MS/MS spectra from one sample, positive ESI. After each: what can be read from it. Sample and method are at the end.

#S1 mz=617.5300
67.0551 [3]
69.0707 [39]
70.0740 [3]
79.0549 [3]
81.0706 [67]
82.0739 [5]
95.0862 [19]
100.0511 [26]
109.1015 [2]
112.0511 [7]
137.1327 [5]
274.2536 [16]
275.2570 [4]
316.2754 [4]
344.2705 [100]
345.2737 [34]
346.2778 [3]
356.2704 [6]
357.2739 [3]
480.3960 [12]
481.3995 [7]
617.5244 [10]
Low-mass fragments fit 95.0862 C7H11+, 81.0706 C6H9+, 69.0707 C5H9+. No formula scored well. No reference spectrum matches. Retention time: 7.4 min.

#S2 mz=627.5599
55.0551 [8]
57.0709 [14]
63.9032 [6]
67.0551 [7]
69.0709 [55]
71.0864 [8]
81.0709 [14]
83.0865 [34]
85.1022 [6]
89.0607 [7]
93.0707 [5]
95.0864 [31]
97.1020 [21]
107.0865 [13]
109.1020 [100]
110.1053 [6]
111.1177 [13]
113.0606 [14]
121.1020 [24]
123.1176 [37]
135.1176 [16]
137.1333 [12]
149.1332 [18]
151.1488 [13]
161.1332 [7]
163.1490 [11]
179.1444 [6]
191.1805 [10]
Low-mass fragments fit 163.1490 C12H19+, 161.1332 C12H17+, 151.1488 C11H19+, 149.1332 C11H17+, 137.1333 C10H17+, 113.0606 C6H9O2+, 109.1020 C8H13+, 97.1020 C7H13+, 93.0707 C7H9+. No formula scored well. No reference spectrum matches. Retention time: 7.5 min.

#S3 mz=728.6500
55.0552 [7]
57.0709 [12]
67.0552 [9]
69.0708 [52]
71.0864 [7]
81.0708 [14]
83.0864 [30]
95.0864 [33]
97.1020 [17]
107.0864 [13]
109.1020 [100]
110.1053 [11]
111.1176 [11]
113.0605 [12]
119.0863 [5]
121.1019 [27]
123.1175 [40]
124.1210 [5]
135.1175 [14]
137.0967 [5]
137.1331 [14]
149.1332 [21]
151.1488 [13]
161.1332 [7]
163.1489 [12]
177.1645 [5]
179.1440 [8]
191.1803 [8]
Low-mass fragments fit 163.1489 C12H19+, 161.1332 C12H17+, 151.1488 C11H19+, 149.1332 C11H17+, 137.1331 C10H17+, 113.0605 C6H9O2+, 111.1176 C8H15+, 109.1020 C8H13+, 107.0864 C8H11+, 97.1020 C7H13+, 95.0864 C7H11+. No formula scored well. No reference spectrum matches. Retention time: 7.8 min.

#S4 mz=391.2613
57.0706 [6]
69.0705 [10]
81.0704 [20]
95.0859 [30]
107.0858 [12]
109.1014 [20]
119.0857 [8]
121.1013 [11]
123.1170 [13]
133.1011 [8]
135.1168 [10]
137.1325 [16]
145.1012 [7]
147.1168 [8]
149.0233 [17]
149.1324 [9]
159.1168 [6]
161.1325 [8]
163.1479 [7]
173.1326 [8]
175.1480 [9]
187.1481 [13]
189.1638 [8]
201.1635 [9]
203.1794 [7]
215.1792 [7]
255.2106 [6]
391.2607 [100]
Low-mass fragments fit 173.1326 C13H17+, 163.1479 C12H19+, 161.1325 C12H17+, 159.1168 C12H15+, 149.1324 C11H17+, 145.1012 C11H13+, 137.1325 C10H17+, 119.0857 C9H11+, 109.1014 C8H13+, 107.0858 C8H11+, 95.0859 C7H11+, 81.0704 C6H9+, 69.0705 C5H9+, 57.0706 C4H9+. No formula scored well. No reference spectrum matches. Retention time: 7.2 min.

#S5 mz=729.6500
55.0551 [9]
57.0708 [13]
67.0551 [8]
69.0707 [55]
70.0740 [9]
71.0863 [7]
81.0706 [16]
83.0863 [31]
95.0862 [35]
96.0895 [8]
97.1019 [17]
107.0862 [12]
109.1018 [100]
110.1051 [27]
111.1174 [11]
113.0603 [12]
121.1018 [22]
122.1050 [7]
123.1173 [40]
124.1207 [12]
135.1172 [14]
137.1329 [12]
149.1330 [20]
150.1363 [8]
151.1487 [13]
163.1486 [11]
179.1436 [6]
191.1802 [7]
Low-mass fragments fit 163.1486 C12H19+, 151.1487 C11H19+, 149.1330 C11H17+, 137.1329 C10H17+, 113.0603 C6H9O2+, 111.1174 C8H15+, 109.1018 C8H13+, 107.0862 C8H11+, 97.1019 C7H13+, 95.0862 C7H11+, 83.0863 C6H11+, 81.0706 C6H9+, 71.0863 C5H11+, 67.0551 C5H7+. No formula scored well. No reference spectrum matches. Retention time: 7.8 min.

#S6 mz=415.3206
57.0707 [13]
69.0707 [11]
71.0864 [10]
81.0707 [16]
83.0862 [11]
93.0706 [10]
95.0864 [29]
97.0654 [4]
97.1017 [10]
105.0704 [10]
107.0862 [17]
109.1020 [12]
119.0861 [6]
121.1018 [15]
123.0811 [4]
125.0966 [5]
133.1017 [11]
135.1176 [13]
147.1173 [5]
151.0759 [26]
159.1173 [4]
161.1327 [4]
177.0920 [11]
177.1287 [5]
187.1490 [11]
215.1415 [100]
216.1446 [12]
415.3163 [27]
Low-mass fragments fit 151.0759 C9H11O2+, 125.0966 C8H13O+, 119.0861 C9H11+, 109.1020 C8H13+, 107.0862 C8H11+, 105.0704 C8H9+, 97.1017 C7H13+, 95.0864 C7H11+, 93.0706 C7H9+, 83.0862 C6H11+, 81.0707 C6H9+, 69.0707 C5H9+. No formula scored well. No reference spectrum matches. Retention time: 8.4 min.

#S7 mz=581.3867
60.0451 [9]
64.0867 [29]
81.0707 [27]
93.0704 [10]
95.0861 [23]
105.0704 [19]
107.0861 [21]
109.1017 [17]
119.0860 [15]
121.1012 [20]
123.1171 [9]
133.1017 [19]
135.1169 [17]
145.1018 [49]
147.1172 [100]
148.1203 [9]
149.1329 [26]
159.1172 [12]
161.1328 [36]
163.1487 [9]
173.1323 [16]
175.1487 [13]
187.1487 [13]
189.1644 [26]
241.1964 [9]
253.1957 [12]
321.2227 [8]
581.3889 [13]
Low-mass fragments fit 173.1323 C13H17+, 163.1487 C12H19+, 161.1328 C12H17+, 159.1172 C12H15+, 149.1329 C11H17+, 145.1018 C11H13+, 119.0860 C9H11+, 109.1017 C8H13+, 107.0861 C8H11+, 105.0704 C8H9+, 95.0861 C7H11+, 93.0704 C7H9+, 81.0707 C6H9+, 60.0451 C2H6NO+. No formula scored well. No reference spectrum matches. Retention time: 7.4 min.

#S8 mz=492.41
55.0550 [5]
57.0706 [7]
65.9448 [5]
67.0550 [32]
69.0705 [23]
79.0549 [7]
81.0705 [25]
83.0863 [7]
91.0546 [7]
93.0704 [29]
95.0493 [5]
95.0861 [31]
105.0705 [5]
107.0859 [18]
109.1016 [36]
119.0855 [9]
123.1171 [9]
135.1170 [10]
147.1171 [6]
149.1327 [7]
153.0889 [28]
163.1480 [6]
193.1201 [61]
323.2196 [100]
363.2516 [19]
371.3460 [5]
Low-mass fragments fit 163.1480 C12H19+, 149.1327 C11H17+, 119.0855 C9H11+, 109.1016 C8H13+, 107.0859 C8H11+, 105.0705 C8H9+, 95.0861 C7H11+, 95.0493 C6H7O+, 93.0704 C7H9+, 91.0546 C7H7+, 83.0863 C6H11+, 81.0705 C6H9+, 79.0549 C6H7+, 69.0705 C5H9+, 67.0550 C5H7+, 57.0706 C4H9+. No formula scored well. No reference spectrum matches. Retention time: 7.9 min.

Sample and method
Organism or sample type: Euphorbiaceae
Mass spectrometer: Q-Exactive Plus
Preparation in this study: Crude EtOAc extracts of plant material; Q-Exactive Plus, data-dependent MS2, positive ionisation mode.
Material: plant crude extract
Extract: ethyl acetate
Method: Q-Exactive Plus, ddMS2, positive mode
Setting: New Caledonia
Title: New Caledonian Euphorbiaceae part1
Accession: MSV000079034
